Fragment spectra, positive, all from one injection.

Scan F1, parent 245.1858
69.0703/4.7 (C5H9+)
70.0655/4.3 (C4H8N+)
84.0810/3.5
85.0286/12.1 (C4H5O2+)
86.0966/100.0 (C5H12N+)
87.1000/3.0
129.1024/2.6
130.0864/1.4
132.1020/3.8
147.1135/2.1
187.0970/1.9
192.0338/1.2
210.0437/4.2
220.0284/4.8
236.0239/4.0
238.0392/10.3
245.1862/3.4 (C12H25N2O3+ precursor)
Best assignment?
[M+H]+ of C12H24N2O3; a weak lead is Leucylleucine, CC(C)CC(N)C(=O)NC(CC(C)C)C(=O)O or something close to it. Confidence 0.54. RT 1.3 min.
Structure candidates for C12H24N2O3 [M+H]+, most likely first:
- Leucylleucine, CC(C)CC(N)C(=O)NC(CC(C)C)C(=O)O: 54%
- H-Leu-Ile-OH, CCC(C)C(NC(=O)C(N)CC(C)C)C(=O)O: 5%
- H-Ile-Leu-OH, CCC(C)C(N)C(=O)NC(CC(C)C)C(=O)O: 4%
- Isoleucylisoleucine, CCC(C)C(N)C(=O)NC(C(=O)O)C(C)CC: 3%
- not listed: 34%

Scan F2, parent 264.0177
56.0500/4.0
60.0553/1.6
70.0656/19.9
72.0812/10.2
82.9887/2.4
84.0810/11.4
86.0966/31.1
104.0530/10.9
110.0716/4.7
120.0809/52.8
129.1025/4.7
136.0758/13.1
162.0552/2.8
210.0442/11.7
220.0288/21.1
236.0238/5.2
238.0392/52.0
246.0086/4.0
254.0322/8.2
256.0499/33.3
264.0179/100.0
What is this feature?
Mass differences fit CO2 to 220.0288. Fragments with one fitting formula: 70.0656 C4H8N+, 56.0500 C3H6N+. Commonly read as 70.0656 (proline immonium), though other structures fit. RT 1.3 min.

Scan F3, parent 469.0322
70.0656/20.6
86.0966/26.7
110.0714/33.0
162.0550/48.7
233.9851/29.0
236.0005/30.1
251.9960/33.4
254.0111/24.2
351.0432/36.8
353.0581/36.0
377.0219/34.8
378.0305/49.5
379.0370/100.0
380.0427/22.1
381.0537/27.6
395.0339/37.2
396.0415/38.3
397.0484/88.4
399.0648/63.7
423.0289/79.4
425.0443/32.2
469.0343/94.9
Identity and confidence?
Mass differences fit CO2 to 425.0443, CH2O2 to 423.0289, C2H2O3 to 395.0339. Fragments with one fitting formula: 110.0714 C5H8N3+, 86.0966 C5H12N+, 70.0656 C4H8N+. Commonly read as 110.0714 (histidine immonium), 86.0966 (leucine or isoleucine immonium), 70.0656 (proline immonium), though other structures fit. RT 1.3 min.

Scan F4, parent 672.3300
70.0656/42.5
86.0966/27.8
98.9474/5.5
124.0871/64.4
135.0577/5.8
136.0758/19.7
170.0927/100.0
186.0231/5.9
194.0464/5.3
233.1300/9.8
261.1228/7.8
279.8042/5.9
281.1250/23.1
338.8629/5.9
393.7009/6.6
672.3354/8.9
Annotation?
Fragments with one fitting formula: 136.0758 C8H10NO+, 124.0871 C6H10N3+, 86.0966 C5H12N+, 70.0656 C4H8N+. Commonly read as 136.0758 (tyrosine immonium), 86.0966 (leucine or isoleucine immonium), 70.0656 (proline immonium), though other structures fit. RT 1.3 min.

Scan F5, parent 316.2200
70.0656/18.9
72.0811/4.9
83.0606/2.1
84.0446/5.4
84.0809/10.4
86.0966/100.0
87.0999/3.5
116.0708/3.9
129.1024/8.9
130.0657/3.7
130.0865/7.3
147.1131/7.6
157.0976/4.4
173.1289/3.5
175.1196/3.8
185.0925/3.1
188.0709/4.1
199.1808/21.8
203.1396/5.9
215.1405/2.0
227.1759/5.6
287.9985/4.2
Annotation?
Fragments with one fitting formula: 147.1131 C6H15N2O2+, 86.0966 C5H12N+, 84.0809 C5H10N+, 84.0446 C4H6NO+, 70.0656 C4H8N+. Commonly read as 86.0966 (leucine or isoleucine immonium), 70.0656 (proline immonium), though other structures fit. RT 1.3 min.

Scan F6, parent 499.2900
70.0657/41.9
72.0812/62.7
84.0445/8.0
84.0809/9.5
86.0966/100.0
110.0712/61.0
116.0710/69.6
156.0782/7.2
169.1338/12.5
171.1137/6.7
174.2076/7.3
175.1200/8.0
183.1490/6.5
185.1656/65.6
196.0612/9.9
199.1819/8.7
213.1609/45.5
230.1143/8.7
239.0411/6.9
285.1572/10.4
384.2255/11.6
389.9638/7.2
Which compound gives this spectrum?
Fragments with one fitting formula: 169.1338 C9H17N2O+, 116.0710 C5H10NO2+, 110.0712 C5H8N3+, 86.0966 C5H12N+, 84.0809 C5H10N+, 84.0445 C4H6NO+, 72.0812 C4H10N+, 70.0657 C4H8N+. Commonly read as 110.0712 (histidine immonium), 86.0966 (leucine or isoleucine immonium), 70.0657 (proline immonium), though other structures fit. RT 1.3 min.

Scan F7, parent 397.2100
70.0656/45.2 (C4H8N+)
72.0811/50.3 (C4H10N+)
74.0604/25.9 (C3H8NO+)
84.0449/13.4 (C4H6NO+)
84.0812/27.9 (C5H10N+)
86.0965/66.4 (C5H12N+)
101.0713/7.7 (C4H9N2O+)
102.0553/22.6 (C4H8NO2+)
110.0714/52.7 (C5H8N3+)
120.0810/52.6 (C8H10N+)
129.1023/10.7 (C6H13N2O+)
136.0758/23.4 (C8H10NO+)
140.0708/35.9 (C7H10NO2+)
147.1135/7.5 (C6H15N2O2+)
166.0864/35.4 (C9H12NO2+)
168.0656/12.8 (C8H10NO3+)
185.0920/13.1 (C8H13N2O3+)
203.1023/38.2 (C8H15N2O4+)
231.0977/36.7 (C9H15N2O5+)
284.1227/8.8
298.1005/12.7
397.2079/100.0 (C18H29N4O6+ precursor)
What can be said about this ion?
Ion formula probably C18H29N4O6+. This ion alone may not settle the call. Confidence 0.59. RT 1.3 min.

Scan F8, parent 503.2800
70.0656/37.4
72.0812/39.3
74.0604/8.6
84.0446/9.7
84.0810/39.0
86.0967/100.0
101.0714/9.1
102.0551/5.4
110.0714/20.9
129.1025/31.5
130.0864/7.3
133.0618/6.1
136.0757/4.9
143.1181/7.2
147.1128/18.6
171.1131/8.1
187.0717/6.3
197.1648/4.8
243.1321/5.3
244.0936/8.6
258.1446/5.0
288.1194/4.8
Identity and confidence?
Fragments with one fitting formula: 171.1131 C8H15N2O2+, 147.1128 C6H15N2O2+, 143.1181 C7H15N2O+, 130.0864 C6H12NO2+, 129.1025 C6H13N2O+, 110.0714 C5H8N3+, 102.0551 C4H8NO2+, 101.0714 C4H9N2O+, 86.0967 C5H12N+, 84.0810 C5H10N+, 84.0446 C4H6NO+, 74.0604 C3H8NO+, 72.0812 C4H10N+, 70.0656 C4H8N+. Commonly read as 110.0714 (histidine immonium), 86.0967 (leucine or isoleucine immonium), 84.0810 (lysine or pipecolate immonium), though other structures fit. RT 1.4 min.

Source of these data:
Species: Mus musculus
Acquired on: Q Exactive
Extract: methanol-water (1:1)
Method: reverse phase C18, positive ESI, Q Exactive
Data set: ABX 3D Mouse Plates 1-16
Keywords: 3DMouse
Repository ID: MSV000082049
